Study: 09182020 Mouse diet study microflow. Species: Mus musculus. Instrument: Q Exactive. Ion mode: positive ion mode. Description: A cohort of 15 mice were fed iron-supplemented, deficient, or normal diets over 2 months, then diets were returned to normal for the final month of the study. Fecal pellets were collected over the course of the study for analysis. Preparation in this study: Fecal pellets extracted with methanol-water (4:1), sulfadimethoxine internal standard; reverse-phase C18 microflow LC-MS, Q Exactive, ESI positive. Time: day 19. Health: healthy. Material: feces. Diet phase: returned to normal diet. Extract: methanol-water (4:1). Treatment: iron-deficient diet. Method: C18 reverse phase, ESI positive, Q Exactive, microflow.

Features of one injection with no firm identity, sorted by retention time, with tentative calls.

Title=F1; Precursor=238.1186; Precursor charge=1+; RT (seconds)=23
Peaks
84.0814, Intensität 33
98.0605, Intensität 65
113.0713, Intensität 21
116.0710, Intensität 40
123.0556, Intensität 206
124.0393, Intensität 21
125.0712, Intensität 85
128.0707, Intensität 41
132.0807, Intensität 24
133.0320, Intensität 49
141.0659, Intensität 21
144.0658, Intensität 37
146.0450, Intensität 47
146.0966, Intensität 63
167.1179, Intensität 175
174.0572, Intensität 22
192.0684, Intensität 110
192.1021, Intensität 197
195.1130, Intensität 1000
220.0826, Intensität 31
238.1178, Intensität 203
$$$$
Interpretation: C11H16N3O3+; most likely C11H15N3O3 as [M+H]+. No structure assigned. Class: Carboxylic acids and derivatives. A better scan would help confirm this. Estimated probability 0.77.
Fragment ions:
98.0605 C5H8NO+
116.0710 C5H10NO2+
123.0556 C6H7N2O+
125.0712 C6H9N2O+
128.0707 C6H10NO2+
146.0966 C10H12N+
167.1179 C9H15N2O+
195.1130 C10H15N2O2+
238.1178 precursor
Structure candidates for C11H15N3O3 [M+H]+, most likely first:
0.16 O=C(O)C1CCCN1C(=O)CCc1c[nH]cn1 (in silico)
0.84 other

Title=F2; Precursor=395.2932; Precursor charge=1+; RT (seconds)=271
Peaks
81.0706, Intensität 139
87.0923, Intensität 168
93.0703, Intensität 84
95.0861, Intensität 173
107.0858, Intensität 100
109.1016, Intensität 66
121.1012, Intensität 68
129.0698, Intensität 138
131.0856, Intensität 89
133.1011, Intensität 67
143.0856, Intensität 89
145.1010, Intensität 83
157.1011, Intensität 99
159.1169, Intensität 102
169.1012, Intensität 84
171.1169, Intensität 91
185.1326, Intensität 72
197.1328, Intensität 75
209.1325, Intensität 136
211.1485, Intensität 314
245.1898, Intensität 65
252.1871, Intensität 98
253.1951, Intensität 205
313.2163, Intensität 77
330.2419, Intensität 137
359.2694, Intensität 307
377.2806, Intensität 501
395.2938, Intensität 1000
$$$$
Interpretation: Ion formula C27H39O2+; adduct and structure open. Class: Steroids and steroid derivatives. May be an in-source fragment. Estimated probability 1.00.
Fragment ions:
81.0706 C6H9+
93.0703 C7H9+
95.0861 C7H11+
107.0858 C8H11+
109.1016 C8H13+
129.0698 C10H9+
131.0856 C10H11+
133.1011 C10H13+
143.0856 C11H11+
145.1010 C11H13+
157.1011 C12H13+
159.1169 C12H15+
169.1012 C13H13+
171.1169 C13H15+
185.1326 C14H17+
197.1328 C15H17+
209.1325 C16H17+
211.1485 C16H19+
245.1898 C17H25O+
252.1871 C19H24+•
253.1951 C19H25+
313.2163 C21H29O2+
395.2938 precursor

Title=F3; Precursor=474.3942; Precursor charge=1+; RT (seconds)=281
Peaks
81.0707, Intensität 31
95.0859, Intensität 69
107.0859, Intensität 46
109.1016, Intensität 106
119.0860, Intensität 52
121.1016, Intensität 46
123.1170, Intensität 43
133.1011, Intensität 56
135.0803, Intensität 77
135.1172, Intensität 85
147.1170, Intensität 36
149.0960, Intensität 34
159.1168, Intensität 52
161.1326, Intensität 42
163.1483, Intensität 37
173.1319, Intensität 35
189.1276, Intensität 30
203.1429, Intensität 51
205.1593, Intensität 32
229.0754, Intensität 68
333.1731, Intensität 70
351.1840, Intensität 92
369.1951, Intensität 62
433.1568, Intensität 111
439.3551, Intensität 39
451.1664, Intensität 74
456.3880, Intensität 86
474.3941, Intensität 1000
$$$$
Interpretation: Ion formula C30H52NO3+; adduct and structure open. Estimated probability 1.00.
Fragment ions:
81.0707 C6H9+
95.0859 C7H11+
107.0859 C8H11+
109.1016 C8H13+
119.0860 C9H11+
123.1170 C9H15+
133.1011 C10H13+
135.0803 C9H11O+
147.1170 C11H15+
149.0960 C10H13O+
159.1168 C12H15+
161.1326 C12H17+
163.1483 C12H19+
173.1319 C13H17+
189.1276 C13H17O+
203.1429 C14H19O+
205.1593 C14H21O+
474.3941 precursor

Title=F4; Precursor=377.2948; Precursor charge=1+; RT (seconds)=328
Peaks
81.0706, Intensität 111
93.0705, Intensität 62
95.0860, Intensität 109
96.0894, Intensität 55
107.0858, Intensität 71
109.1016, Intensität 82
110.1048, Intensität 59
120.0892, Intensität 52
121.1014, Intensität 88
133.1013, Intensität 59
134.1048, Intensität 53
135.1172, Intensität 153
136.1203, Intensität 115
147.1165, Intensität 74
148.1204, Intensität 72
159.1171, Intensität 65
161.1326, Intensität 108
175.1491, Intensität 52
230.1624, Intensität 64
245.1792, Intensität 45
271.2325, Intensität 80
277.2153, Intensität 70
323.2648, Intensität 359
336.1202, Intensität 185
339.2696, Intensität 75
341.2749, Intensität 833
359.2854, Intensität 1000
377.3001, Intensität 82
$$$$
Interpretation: Mass differences fit H2O to 359.2854, 2 H2O to 341.2749, 3 H2O to 323.2648. Small ions: 161.1326 C12H17+, 159.1171 C12H15+, 133.1013 C10H13+, 109.1016 C8H13+, 107.0858 C8H11+, 95.0860 C7H11+, 93.0705 C7H9+. No formula scored well. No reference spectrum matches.

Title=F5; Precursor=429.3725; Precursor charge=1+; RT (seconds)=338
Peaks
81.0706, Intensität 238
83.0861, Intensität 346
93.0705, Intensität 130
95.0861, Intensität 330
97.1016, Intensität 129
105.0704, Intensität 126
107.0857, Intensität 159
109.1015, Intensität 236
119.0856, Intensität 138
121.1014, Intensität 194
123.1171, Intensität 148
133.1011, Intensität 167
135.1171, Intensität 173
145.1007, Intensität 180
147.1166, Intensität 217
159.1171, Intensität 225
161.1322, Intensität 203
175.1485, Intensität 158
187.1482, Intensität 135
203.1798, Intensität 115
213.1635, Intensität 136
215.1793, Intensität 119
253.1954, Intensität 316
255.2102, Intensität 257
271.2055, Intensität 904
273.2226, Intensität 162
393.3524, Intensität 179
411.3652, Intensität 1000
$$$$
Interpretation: Ion formula C29H49O2+; adduct and structure open. Class: Steroids and steroid derivatives. Estimated probability 0.99.
Fragment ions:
81.0706 C6H9+
83.0861 C6H11+
93.0705 C7H9+
95.0861 C7H11+
97.1016 C7H13+
105.0704 C8H9+
107.0857 C8H11+
109.1015 C8H13+
119.0856 C9H11+
123.1171 C9H15+
133.1011 C10H13+
145.1007 C11H13+
147.1166 C11H15+
159.1171 C12H15+
161.1322 C12H17+
175.1485 C13H19+
187.1482 C14H19+
203.1798 C15H23+
213.1635 C16H21+
215.1793 C16H23+
255.2102 C19H27+
271.2055 C19H27O+
273.2226 C19H29O+
393.3524 C29H45+

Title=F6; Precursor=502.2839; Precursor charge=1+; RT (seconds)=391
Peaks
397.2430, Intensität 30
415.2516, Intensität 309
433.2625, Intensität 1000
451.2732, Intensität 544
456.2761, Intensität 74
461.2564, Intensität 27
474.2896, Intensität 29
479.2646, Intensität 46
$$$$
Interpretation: Candidate ion formulas, none certain: C25H44NO7S+ 0.28. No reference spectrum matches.
